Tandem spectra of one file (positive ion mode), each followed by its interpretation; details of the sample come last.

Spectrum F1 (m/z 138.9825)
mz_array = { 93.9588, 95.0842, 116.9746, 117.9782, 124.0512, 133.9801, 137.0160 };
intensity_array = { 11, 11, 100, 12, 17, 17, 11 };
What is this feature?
Reads as inorganic or metal-containing ion. A better scan would help confirm this. Retention 540 s.

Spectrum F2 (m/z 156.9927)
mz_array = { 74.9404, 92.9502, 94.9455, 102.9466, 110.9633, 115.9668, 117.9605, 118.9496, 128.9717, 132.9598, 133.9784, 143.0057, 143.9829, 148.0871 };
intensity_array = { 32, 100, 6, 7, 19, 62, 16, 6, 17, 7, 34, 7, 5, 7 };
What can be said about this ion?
Reads as inorganic or metal-containing ion. Retention 540 s.

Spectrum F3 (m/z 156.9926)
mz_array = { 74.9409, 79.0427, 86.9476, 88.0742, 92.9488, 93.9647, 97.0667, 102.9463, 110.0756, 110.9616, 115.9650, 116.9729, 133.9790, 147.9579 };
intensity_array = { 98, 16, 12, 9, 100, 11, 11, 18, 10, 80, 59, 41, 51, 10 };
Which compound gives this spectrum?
Reads as inorganic or metal-containing ion. Retention 539 s.

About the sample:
Organism or sample type: Mus musculus
Acquired on: maXis
Preparation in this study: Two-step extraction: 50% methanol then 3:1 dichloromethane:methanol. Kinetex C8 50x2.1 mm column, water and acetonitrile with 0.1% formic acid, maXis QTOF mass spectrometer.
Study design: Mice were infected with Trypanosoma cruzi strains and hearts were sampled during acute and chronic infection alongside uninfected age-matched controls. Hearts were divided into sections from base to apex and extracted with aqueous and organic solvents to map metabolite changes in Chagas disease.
Material: heart tissue
Health: uninfected control
Dataset: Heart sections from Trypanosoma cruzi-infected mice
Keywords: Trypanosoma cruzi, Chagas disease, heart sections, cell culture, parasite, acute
